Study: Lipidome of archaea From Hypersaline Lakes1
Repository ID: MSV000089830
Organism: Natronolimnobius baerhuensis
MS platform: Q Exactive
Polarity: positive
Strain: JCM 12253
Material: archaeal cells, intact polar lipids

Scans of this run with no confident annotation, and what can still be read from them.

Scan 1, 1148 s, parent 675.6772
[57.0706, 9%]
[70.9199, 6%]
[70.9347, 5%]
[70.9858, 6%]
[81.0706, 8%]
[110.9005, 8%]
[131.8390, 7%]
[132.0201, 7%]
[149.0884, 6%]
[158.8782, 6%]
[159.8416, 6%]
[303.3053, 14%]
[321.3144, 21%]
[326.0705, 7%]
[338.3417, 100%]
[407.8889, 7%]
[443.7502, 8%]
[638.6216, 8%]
Possibly a dimer of the ion at 338.3417. By mass alone: 81.0706 C6H9+, 57.0706 C4H9+.

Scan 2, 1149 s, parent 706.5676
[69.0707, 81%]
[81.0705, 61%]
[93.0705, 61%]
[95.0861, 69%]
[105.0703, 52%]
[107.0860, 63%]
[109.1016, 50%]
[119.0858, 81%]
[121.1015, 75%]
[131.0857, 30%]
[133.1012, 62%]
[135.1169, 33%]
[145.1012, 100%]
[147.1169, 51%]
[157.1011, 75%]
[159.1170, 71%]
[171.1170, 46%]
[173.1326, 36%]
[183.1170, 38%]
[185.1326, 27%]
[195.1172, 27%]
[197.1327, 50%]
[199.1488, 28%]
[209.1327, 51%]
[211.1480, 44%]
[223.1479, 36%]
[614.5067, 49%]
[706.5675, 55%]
By mass alone: 173.1326 C13H17+, 171.1170 C13H15+, 159.1170 C12H15+, 147.1169 C11H15+, 135.1169 C10H15+, 133.1012 C10H13+, 131.0857 C10H11+, 121.1015 C9H13+, 119.0858 C9H11+, 109.1016 C8H13+, 107.0860 C8H11+, 105.0703 C8H9+, 95.0861 C7H11+, 93.0705 C7H9+, 81.0705 C6H9+, 69.0707 C5H9+.

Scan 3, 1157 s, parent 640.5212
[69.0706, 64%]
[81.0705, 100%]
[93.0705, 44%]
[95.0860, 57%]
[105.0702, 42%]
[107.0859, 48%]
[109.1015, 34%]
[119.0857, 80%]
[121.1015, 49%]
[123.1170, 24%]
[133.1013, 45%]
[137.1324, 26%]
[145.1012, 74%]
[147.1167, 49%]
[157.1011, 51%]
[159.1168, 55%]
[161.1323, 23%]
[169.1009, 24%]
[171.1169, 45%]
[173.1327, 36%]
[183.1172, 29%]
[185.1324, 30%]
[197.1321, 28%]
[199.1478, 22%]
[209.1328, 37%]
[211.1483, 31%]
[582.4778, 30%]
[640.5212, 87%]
By mass alone: 173.1327 C13H17+, 145.1012 C11H13+, 133.1013 C10H13+, 123.1170 C9H15+, 121.1015 C9H13+, 119.0857 C9H11+, 109.1015 C8H13+, 107.0859 C8H11+, 105.0702 C8H9+, 95.0860 C7H11+, 93.0705 C7H9+, 81.0705 C6H9+, 69.0706 C5H9+.

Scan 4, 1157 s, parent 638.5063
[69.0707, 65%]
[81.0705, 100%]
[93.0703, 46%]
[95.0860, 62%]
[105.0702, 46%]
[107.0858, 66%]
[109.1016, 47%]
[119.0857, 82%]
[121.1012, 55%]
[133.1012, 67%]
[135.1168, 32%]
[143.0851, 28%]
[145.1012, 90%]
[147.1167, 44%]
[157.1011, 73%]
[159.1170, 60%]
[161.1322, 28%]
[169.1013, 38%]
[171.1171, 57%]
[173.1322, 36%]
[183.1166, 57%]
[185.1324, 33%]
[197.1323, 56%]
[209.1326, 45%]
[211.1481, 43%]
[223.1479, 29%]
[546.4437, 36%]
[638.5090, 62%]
By mass alone: 171.1171 C13H15+, 169.1013 C13H13+, 159.1170 C12H15+, 133.1012 C10H13+, 121.1012 C9H13+, 119.0857 C9H11+, 109.1016 C8H13+, 107.0858 C8H11+, 105.0702 C8H9+, 95.0860 C7H11+, 93.0703 C7H9+, 81.0705 C6H9+, 69.0707 C5H9+.

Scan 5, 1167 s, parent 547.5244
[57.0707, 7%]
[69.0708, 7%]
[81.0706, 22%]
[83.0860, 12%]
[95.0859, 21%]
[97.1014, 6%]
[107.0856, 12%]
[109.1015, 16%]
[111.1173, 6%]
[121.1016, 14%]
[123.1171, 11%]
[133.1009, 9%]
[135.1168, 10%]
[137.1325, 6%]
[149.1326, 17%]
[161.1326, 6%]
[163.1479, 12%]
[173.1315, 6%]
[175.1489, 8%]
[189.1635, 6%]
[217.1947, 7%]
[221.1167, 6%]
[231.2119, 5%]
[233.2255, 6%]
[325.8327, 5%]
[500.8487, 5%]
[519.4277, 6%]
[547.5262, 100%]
Ranked ion formulas (unconfirmed): C40H67+ (score 0.64, explains 65%). Under C40H67+: peaks explained: 231.2119 C17H27+, 175.1489 C13H19+, 163.1479 C12H19+, 161.1326 C12H17+, 149.1326 C11H17+, 137.1325 C10H17+, 135.1168 C10H15+, 133.1009 C10H13+, 123.1171 C9H15+, 121.1016 C9H13+, 111.1173 C8H15+, 109.1015 C8H13+, 107.0856 C8H11+, 97.1014 C7H13+, 95.0859 C7H11+, 83.0860 C6H11+, 81.0706 C6H9+, 69.0708 C5H9+, 57.0707 C4H9+.

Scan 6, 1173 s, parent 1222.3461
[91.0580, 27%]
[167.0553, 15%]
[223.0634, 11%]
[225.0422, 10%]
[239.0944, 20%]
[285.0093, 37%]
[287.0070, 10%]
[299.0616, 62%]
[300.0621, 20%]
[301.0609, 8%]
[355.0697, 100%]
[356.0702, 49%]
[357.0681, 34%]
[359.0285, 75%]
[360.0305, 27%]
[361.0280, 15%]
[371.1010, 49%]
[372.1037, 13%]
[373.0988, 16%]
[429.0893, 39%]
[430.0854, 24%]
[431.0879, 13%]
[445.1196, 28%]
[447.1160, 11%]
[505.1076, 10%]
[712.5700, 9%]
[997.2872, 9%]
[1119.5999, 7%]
Reads as siloxane background ion.

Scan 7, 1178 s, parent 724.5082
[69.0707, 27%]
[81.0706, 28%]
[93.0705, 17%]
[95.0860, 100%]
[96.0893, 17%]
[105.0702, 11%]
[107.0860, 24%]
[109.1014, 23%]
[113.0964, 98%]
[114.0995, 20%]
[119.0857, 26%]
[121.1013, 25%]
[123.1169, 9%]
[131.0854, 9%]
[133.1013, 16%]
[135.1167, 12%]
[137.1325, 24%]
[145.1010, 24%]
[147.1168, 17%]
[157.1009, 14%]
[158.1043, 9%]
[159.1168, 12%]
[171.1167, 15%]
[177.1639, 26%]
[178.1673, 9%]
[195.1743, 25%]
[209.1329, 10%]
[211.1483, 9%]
By mass alone: 137.1325 C10H17+, 133.1013 C10H13+, 123.1169 C9H15+, 121.1013 C9H13+, 119.0857 C9H11+, 113.0964 C7H13O+, 109.1014 C8H13+, 107.0860 C8H11+, 105.0702 C8H9+, 95.0860 C7H11+, 93.0705 C7H9+, 81.0706 C6H9+, 69.0707 C5H9+.

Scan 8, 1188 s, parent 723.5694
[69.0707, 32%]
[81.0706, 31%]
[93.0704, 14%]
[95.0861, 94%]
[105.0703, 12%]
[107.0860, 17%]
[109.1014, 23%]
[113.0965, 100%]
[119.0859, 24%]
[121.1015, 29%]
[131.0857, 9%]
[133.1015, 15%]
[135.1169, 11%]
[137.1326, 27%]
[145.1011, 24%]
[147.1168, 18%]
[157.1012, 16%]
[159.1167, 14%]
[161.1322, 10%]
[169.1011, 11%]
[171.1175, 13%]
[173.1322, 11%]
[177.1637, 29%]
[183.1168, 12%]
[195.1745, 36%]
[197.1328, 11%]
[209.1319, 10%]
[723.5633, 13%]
By mass alone: 171.1175 C13H15+, 137.1326 C10H17+, 135.1169 C10H15+, 133.1015 C10H13+, 131.0857 C10H11+, 121.1015 C9H13+, 119.0859 C9H11+, 113.0965 C7H13O+, 109.1014 C8H13+, 107.0860 C8H11+, 105.0703 C8H9+, 95.0861 C7H11+, 93.0704 C7H9+, 81.0706 C6H9+, 69.0707 C5H9+.

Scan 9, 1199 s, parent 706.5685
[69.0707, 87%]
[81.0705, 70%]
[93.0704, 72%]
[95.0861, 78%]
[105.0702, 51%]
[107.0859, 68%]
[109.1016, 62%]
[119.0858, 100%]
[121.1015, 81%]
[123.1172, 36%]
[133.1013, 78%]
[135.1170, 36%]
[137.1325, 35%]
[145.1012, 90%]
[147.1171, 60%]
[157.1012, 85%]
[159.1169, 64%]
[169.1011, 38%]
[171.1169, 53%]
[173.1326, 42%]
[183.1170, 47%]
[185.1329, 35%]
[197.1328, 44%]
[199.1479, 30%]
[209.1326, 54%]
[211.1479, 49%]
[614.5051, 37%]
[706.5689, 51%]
By mass alone: 147.1171 C11H15+, 145.1012 C11H13+, 135.1170 C10H15+, 133.1013 C10H13+, 123.1172 C9H15+, 121.1015 C9H13+, 119.0858 C9H11+, 109.1016 C8H13+, 107.0859 C8H11+, 105.0702 C8H9+, 95.0861 C7H11+, 93.0704 C7H9+, 81.0705 C6H9+, 69.0707 C5H9+.

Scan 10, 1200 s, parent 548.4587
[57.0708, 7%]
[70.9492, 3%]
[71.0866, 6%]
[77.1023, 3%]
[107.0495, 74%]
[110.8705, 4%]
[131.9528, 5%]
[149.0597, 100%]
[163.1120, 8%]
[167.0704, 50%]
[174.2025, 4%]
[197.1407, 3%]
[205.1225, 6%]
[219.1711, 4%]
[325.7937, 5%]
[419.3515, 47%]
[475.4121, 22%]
By mass alone: 163.1120 C11H15O+, 107.0495 C7H7O+.

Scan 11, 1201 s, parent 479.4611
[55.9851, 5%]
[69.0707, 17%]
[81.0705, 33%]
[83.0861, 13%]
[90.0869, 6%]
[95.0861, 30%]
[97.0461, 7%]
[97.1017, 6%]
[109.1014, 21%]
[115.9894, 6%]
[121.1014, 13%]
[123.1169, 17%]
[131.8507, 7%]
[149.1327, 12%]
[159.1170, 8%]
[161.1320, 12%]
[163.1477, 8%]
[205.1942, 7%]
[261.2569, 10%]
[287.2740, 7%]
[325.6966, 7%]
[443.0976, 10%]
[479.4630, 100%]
Ion formula probably C35H59+.
Assigned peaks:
  479.4630: C35H59+ (precursor)
  287.2740: C21H35+ loss of C14H24
  159.1170: C12H15+
  149.1327: C11H17+
  123.1169: C9H15+
  121.1014: C9H13+
  109.1014: C8H13+
  97.1017: C7H13+
  95.0861: C7H11+
  83.0861: C6H11+
  81.0705: C6H9+
  69.0707: C5H9+

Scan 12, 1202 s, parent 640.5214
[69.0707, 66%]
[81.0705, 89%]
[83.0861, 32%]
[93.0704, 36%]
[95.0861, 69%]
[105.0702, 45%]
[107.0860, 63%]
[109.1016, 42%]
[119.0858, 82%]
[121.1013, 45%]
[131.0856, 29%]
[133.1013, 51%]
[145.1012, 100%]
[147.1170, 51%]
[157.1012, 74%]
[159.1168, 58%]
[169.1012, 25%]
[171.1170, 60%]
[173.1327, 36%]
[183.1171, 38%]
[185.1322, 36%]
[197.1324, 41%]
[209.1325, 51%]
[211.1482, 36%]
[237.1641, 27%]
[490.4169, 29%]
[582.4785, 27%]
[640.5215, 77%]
By mass alone: 173.1327 C13H17+, 171.1170 C13H15+, 147.1170 C11H15+, 145.1012 C11H13+, 133.1013 C10H13+, 131.0856 C10H11+, 121.1013 C9H13+, 119.0858 C9H11+, 109.1016 C8H13+, 107.0860 C8H11+, 105.0702 C8H9+, 95.0861 C7H11+, 93.0704 C7H9+, 83.0861 C6H11+, 81.0705 C6H9+, 69.0707 C5H9+.

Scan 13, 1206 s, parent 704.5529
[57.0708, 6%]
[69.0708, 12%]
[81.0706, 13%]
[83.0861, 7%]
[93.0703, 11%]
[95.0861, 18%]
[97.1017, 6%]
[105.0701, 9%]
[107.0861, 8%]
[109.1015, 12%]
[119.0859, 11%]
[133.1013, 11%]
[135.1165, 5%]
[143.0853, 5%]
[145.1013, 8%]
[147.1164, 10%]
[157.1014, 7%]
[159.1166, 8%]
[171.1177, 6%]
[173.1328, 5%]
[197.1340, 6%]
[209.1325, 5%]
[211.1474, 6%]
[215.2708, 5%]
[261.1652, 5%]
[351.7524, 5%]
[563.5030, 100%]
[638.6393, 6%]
By mass alone: 171.1177 C13H15+, 157.1014 C12H13+, 145.1013 C11H13+, 133.1013 C10H13+, 119.0859 C9H11+, 109.1015 C8H13+, 107.0861 C8H11+, 105.0701 C8H9+, 97.1017 C7H13+, 95.0861 C7H11+, 93.0703 C7H9+, 83.0861 C6H11+, 81.0706 C6H9+.

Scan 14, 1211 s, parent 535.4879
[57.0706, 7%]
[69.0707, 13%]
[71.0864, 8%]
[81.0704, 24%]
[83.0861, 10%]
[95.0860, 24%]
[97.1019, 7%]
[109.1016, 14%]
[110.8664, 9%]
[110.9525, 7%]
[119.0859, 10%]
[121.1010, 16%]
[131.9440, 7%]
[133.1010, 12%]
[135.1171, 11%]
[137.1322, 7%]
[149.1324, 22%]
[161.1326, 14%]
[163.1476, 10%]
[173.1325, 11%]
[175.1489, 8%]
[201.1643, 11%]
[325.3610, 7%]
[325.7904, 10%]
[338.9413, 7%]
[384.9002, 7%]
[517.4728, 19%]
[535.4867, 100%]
Ion formula probably C38H63O+.
Assigned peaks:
  535.4867: C38H63O+ (precursor)
  201.1643: C15H21+
  175.1489: C13H19+
  173.1325: C13H17+
  161.1326: C12H17+
  149.1324: C11H17+
  137.1322: C10H17+
  135.1171: C10H15+
  133.1010: C10H13+
  121.1010: C9H13+
  119.0859: C9H11+
  109.1016: C8H13+
  97.1019: C7H13+
  95.0860: C7H11+
  83.0861: C6H11+
  81.0704: C6H9+
  71.0864: C5H11+
  69.0707: C5H9+
  57.0706: C4H9+

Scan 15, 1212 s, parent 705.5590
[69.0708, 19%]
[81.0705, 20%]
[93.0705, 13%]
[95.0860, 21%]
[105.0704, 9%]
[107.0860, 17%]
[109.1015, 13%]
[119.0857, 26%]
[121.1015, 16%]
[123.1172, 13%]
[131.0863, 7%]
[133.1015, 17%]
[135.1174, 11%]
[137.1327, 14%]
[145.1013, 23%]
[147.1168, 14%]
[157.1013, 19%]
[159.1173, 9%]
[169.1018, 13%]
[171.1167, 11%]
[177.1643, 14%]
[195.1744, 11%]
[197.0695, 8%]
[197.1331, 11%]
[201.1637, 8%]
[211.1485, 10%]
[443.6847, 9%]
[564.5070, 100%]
By mass alone: 169.1018 C13H13+, 159.1173 C12H15+, 157.1013 C12H13+, 145.1013 C11H13+, 137.1327 C10H17+, 135.1174 C10H15+, 133.1015 C10H13+, 131.0863 C10H11+, 123.1172 C9H15+, 121.1015 C9H13+, 119.0857 C9H11+, 109.1015 C8H13+, 107.0860 C8H11+, 105.0704 C8H9+, 95.0860 C7H11+, 93.0705 C7H9+, 81.0705 C6H9+.

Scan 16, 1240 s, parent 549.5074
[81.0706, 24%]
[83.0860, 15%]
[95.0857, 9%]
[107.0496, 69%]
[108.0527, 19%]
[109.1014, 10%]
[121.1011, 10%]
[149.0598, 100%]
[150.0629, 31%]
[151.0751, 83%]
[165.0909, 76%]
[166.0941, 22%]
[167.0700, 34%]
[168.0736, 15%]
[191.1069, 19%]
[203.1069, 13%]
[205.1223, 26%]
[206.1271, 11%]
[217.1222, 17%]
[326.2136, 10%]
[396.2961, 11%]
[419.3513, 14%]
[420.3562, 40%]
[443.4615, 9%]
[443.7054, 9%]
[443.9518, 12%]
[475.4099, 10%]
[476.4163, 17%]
By mass alone: 121.1011 C9H13+, 109.1014 C8H13+, 107.0496 C7H7O+, 95.0857 C7H11+, 83.0860 C6H11+, 81.0706 C6H9+.

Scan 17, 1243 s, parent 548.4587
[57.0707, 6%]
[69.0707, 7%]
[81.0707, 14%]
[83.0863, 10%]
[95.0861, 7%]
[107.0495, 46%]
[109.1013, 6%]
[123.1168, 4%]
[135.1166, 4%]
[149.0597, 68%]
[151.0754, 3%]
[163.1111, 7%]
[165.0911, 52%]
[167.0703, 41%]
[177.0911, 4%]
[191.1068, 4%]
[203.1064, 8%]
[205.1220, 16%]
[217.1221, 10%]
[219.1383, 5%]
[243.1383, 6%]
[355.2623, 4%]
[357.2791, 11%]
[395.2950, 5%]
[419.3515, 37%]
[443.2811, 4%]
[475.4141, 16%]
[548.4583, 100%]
By mass alone: 123.1168 C9H15+, 109.1013 C8H13+, 107.0495 C7H7O+, 95.0861 C7H11+, 83.0863 C6H11+, 81.0707 C6H9+, 69.0707 C5H9+, 57.0707 C4H9+.

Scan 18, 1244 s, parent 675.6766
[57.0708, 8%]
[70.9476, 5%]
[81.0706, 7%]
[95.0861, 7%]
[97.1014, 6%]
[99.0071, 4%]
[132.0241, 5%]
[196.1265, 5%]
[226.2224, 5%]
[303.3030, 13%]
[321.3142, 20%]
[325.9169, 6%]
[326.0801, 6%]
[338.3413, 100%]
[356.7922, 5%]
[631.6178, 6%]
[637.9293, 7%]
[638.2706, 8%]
Possibly a dimer of the ion at 338.3413. By mass alone: 97.1014 C7H13+, 95.0861 C7H11+, 81.0706 C6H9+.

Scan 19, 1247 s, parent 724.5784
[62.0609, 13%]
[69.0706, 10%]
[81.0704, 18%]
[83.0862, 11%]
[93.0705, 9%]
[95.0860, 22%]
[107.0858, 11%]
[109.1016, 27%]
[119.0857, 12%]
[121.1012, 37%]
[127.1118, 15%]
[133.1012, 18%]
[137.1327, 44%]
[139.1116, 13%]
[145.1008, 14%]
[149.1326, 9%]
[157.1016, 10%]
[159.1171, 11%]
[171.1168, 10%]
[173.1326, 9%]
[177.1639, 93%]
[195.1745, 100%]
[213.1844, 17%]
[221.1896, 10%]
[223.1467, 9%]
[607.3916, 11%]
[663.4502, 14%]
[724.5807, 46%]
By mass alone: 159.1171 C12H15+, 157.1016 C12H13+, 149.1326 C11H17+, 137.1327 C10H17+, 133.1012 C10H13+, 127.1118 C8H15O+, 121.1012 C9H13+, 119.0857 C9H11+, 109.1016 C8H13+, 107.0858 C8H11+, 95.0860 C7H11+, 93.0705 C7H9+, 83.0862 C6H11+, 81.0704 C6H9+, 69.0706 C5H9+, 62.0609 C2H8NO+.
